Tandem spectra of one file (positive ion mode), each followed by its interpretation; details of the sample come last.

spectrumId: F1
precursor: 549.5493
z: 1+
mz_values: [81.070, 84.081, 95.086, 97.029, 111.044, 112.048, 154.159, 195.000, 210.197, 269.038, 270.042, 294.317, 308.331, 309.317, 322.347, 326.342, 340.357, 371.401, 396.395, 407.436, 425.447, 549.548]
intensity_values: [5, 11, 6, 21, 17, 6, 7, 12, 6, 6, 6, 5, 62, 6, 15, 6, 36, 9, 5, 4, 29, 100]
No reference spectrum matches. No confident formula. Fragments with one fitting formula: 154.159 C10H20N+, 111.044 C6H7O2+, 97.029 C5H5O2+, 95.086 C7H11+, 84.081 C5H10N+, 81.070 C6H9+. Commonly read as 84.081 (lysine or pipecolate immonium), though other structures fit. Observed at 5.3 min.

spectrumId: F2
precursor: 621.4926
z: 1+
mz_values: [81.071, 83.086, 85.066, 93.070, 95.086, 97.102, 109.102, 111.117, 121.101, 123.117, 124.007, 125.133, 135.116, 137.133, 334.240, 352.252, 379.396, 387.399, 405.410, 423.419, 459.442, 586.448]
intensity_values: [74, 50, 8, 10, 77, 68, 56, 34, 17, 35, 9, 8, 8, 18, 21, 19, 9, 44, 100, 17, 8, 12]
Ion formula C34H69O9+; adduct and structure open. Likely class: Fatty Acyls. Observed at 5.3 min.
Peak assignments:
459.442: C28H59O4+ loss of C6H10O5
423.419: C28H55O2+ loss of C6H14O7
137.133: C10H17+
135.116: C10H15+
125.133: C9H17+
123.117: C9H15+
121.101: C9H13+
111.117: C8H15+
109.102: C8H13+
97.102: C7H13+
95.086: C7H11+
93.070: C7H9+
85.066: C5H9O+
83.086: C6H11+
81.071: C6H9+

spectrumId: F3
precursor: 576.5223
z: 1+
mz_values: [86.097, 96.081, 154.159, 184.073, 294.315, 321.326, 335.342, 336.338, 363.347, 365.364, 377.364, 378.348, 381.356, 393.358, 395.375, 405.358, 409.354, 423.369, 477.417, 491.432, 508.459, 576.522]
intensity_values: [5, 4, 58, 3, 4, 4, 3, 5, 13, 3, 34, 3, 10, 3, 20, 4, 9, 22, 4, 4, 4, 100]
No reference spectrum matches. No confident formula. Fragments with one fitting formula: 154.159 C10H20N+, 96.081 C6H10N+, 86.097 C5H12N+. Observed at 5.3 min.

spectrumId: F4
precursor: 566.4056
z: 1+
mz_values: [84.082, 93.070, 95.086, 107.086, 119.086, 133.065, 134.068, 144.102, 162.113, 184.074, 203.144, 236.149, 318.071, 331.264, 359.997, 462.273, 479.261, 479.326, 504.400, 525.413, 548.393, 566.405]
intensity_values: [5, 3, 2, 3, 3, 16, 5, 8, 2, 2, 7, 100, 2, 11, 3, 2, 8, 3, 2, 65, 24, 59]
Ion formula probably C32H56NO7+. Observed at 5.3 min.
Peak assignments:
566.405: C32H56NO7+ precursor
548.393: C32H54NO6+ loss of H2O
331.264: C22H35O2+
236.149: C10H22NO5+
203.144: C14H19O+
144.102: C7H14NO2+
133.065: C9H9O+
84.082: C5H10N+

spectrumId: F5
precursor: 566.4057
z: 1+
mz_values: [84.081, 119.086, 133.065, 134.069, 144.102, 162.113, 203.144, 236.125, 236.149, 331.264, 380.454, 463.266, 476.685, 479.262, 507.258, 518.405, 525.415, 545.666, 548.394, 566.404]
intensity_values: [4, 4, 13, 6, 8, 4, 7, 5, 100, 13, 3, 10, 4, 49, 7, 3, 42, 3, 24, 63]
Ion formula probably C32H56NO7+. Observed at 5.2 min.
Peak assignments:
566.404: C32H56NO7+ precursor
548.394: C32H54NO6+ loss of H2O
331.264: C22H35O2+
236.149: C10H22NO5+
203.144: C14H19O+
162.113: C7H16NO3+
144.102: C7H14NO2+
133.065: C9H9O+
119.086: C9H11+
84.081: C5H10N+

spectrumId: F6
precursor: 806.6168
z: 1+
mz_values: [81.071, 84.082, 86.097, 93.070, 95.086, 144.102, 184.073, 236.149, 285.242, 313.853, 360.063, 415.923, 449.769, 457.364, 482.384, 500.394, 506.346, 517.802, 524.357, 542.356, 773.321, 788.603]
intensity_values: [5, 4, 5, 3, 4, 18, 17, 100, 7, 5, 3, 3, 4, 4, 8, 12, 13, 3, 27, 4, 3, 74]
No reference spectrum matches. No confident formula. Fragments with one fitting formula: 144.102 C7H14NO2+, 86.097 C5H12N+, 81.071 C6H9+. Observed at 5.2 min.

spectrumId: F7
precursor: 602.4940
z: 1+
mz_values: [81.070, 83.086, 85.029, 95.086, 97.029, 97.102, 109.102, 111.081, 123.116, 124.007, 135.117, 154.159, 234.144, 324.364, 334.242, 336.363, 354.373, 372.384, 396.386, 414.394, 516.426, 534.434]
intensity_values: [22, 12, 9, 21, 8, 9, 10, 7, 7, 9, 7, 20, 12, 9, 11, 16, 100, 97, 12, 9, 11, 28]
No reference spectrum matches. No confident formula. Neutral losses: C5H8 to 534.434. Fragments with one fitting formula: 154.159 C10H20N+, 135.117 C10H15+, 123.116 C9H15+, 111.081 C7H11O+, 109.102 C8H13+, 97.102 C7H13+, 97.029 C5H5O2+, 95.086 C7H11+, 85.029 C4H5O2+, 83.086 C6H11+, 81.070 C6H9+. Observed at 5.3 min.

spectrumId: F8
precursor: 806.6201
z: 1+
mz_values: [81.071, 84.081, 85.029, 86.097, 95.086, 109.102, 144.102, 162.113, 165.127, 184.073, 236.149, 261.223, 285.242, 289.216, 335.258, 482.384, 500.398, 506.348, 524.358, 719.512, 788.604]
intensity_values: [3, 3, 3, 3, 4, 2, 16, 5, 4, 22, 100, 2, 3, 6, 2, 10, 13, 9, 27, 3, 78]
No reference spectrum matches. No confident formula. Fragments with one fitting formula: 162.113 C7H16NO3+, 144.102 C7H14NO2+. Observed at 5.3 min.

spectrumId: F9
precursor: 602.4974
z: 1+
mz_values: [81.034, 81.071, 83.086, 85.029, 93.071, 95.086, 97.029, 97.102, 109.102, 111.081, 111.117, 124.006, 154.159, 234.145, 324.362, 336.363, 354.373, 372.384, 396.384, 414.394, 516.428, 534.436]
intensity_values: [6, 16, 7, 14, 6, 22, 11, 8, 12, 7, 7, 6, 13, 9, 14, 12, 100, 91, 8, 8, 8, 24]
Ion formula probably C34H68NO7+. Observed at 5.3 min.
Peak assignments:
534.436: C29H60NO7+ loss of C5H8
516.428: C29H58NO6+ loss of C5H10O
414.394: C25H52NO3+ loss of C9H16O4
396.384: C25H50NO2+
372.384: C23H50NO2+
354.373: C23H48NO+
336.363: C23H46N+
324.362: C22H46N+
154.159: C10H20N+
111.117: C8H15+
111.081: C7H11O+
109.102: C8H13+
97.102: C7H13+
97.029: C5H5O2+
95.086: C7H11+
93.071: C7H9+
85.029: C4H5O2+
83.086: C6H11+
81.071: C6H9+
81.034: C5H5O+

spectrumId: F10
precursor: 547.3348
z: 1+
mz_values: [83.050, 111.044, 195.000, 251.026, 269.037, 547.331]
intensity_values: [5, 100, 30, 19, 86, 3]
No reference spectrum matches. No confident formula. Fragments with one fitting formula: 111.044 C6H7O2+, 83.050 C5H7O+. Observed at 5.2 min.

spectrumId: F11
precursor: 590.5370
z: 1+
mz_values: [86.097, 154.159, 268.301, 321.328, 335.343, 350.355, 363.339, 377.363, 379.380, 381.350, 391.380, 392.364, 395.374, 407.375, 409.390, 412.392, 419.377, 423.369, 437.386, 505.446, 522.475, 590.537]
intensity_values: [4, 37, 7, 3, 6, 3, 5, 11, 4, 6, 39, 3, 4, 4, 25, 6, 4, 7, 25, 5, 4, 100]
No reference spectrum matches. No confident formula. Neutral losses: C5H8 to 522.475. Fragments with one fitting formula: 154.159 C10H20N+, 86.097 C5H12N+. Observed at 5.2 min.

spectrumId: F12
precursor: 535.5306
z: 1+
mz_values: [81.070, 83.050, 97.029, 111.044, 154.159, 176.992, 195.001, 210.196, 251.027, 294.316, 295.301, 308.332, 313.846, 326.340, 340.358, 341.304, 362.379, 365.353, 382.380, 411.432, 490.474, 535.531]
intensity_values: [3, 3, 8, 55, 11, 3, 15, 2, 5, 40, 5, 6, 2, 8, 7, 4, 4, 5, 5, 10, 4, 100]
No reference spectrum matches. No confident formula. Fragments with one fitting formula: 154.159 C10H20N+, 111.044 C6H7O2+, 97.029 C5H5O2+, 83.050 C5H7O+. Observed at 5.2 min.

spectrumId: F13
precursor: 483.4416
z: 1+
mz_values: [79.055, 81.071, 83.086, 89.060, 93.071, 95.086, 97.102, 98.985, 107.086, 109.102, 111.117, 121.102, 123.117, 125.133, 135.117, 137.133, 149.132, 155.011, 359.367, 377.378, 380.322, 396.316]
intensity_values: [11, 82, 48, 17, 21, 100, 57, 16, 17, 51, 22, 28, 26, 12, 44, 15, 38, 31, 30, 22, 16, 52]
Ion C30H59O4+, likely [M+H]+ of C30H58O4; structure open. Likely class: Glycerolipids. Observed at 5.3 min.
Peak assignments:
377.378: C26H49O+ loss of C4H10O3
149.132: C11H17+
137.133: C10H17+
135.117: C10H15+
125.133: C9H17+
123.117: C9H15+
121.102: C9H13+
111.117: C8H15+
109.102: C8H13+
107.086: C8H11+
97.102: C7H13+
95.086: C7H11+
93.071: C7H9+
83.086: C6H11+
81.071: C6H9+
79.055: C6H7+

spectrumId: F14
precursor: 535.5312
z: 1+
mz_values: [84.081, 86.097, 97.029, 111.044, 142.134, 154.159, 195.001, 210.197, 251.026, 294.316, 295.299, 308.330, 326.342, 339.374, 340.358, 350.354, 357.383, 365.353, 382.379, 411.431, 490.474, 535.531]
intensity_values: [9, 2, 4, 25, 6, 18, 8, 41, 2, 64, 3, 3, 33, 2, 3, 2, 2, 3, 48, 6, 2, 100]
Ion formula probably C33H67N4O+. Observed at 5.3 min.
Peak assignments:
535.531: C33H67N4O+ precursor
411.431: C26H55N2O+ loss of C7H12N2
382.379: C23H48N3O+ loss of C10H19N
365.353: C23H45N2O+ loss of C10H22N2
340.358: C22H46NO+ loss of C11H21N3
326.342: C21H44NO+
308.330: C21H42N+
294.316: C20H40N+
210.197: C12H24N3+
154.159: C10H20N+
142.134: C7H16N3+
84.081: C5H10N+

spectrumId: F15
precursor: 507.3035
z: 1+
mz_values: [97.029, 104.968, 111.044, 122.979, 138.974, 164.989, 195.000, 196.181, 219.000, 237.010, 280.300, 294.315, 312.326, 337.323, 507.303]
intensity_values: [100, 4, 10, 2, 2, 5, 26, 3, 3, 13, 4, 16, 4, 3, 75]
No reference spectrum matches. Formula candidates: C22H43N4O9+ (score 0.15, explains 87%). Fragments with one fitting formula: 111.044 C6H7O2+, 97.029 C5H5O2+. Observed at 5.2 min.

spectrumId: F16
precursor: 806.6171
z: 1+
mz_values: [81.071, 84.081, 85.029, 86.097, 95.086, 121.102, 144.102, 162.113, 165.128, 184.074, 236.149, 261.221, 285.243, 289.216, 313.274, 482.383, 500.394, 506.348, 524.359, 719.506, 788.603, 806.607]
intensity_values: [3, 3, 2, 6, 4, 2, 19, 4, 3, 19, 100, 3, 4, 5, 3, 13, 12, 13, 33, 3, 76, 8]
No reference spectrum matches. No confident formula. Fragments with one fitting formula: 144.102 C7H14NO2+, 86.097 C5H12N+. Observed at 5.3 min.

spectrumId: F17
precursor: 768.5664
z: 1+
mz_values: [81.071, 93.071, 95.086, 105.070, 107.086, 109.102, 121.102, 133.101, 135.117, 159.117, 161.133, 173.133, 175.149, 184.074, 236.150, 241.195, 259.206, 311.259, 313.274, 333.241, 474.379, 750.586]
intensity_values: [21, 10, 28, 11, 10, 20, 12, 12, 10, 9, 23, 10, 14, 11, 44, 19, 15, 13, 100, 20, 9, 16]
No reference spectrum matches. No confident formula. Fragments with one fitting formula: 173.133 C13H17+, 161.133 C12H17+, 159.117 C12H15+, 135.117 C10H15+, 133.101 C10H13+, 121.102 C9H13+, 109.102 C8H13+, 107.086 C8H11+, 105.070 C8H9+, 95.086 C7H11+, 93.071 C7H9+, 81.071 C6H9+. Observed at 5.3 min.

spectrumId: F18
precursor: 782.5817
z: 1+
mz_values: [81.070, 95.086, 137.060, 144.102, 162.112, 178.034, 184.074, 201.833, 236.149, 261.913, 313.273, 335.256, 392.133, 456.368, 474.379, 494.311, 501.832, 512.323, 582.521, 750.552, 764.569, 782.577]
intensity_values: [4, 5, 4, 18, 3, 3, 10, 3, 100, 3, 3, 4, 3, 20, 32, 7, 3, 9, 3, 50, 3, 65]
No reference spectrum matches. No confident formula. Fragments with one fitting formula: 144.102 C7H14NO2+, 95.086 C7H11+. Observed at 5.3 min.

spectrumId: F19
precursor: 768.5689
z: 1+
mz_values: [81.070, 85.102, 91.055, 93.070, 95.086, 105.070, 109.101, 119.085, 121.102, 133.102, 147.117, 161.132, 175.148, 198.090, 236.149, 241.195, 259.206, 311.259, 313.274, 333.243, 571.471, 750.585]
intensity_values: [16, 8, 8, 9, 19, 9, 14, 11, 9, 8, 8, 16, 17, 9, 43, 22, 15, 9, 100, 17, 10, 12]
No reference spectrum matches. No confident formula. Fragments with one fitting formula: 161.132 C12H17+, 147.117 C11H15+, 133.102 C10H13+, 121.102 C9H13+, 119.085 C9H11+, 109.101 C8H13+, 105.070 C8H9+, 95.086 C7H11+, 93.070 C7H9+, 91.055 C7H7+, 85.102 C6H13+, 81.070 C6H9+. Observed at 5.3 min.

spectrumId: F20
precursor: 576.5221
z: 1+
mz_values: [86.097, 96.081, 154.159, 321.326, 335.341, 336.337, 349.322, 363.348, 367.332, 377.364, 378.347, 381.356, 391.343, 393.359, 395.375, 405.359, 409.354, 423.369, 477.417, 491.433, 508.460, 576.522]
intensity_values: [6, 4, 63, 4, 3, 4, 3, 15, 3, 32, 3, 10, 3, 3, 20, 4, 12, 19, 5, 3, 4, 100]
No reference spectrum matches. No confident formula. Fragments with one fitting formula: 154.159 C10H20N+, 96.081 C6H10N+, 86.097 C5H12N+. Observed at 5.2 min.

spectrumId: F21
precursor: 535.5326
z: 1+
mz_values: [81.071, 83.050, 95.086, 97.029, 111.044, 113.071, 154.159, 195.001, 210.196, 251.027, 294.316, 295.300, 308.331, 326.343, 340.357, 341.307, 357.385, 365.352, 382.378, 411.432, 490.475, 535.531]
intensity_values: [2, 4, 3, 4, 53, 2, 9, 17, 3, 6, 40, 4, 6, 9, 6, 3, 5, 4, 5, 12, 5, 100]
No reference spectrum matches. No confident formula. Fragments with one fitting formula: 154.159 C10H20N+, 111.044 C6H7O2+, 97.029 C5H5O2+, 95.086 C7H11+, 83.050 C5H7O+. Observed at 5.2 min.

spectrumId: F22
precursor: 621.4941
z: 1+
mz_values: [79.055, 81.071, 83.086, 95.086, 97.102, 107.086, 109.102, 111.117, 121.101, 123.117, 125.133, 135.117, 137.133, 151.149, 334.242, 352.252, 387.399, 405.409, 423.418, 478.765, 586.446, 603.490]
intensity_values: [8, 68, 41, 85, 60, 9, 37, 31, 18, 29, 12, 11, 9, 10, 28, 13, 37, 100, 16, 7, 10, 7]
Ion formula C34H69O9+; adduct and structure open. Observed at 5.2 min.
Peak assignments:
423.418: C28H55O2+ loss of C6H14O7
151.149: C11H19+
137.133: C10H17+
135.117: C10H15+
125.133: C9H17+
123.117: C9H15+
121.101: C9H13+
111.117: C8H15+
109.102: C8H13+
107.086: C8H11+
97.102: C7H13+
95.086: C7H11+
83.086: C6H11+
81.071: C6H9+
79.055: C6H7+

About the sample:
Mass spectrometer: Q Exactive
Preparation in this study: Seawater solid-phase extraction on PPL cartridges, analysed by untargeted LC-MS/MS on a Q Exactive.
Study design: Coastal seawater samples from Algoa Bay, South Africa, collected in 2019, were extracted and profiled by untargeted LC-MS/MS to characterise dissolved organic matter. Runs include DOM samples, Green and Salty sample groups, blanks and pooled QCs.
Run type: pooled QC
Data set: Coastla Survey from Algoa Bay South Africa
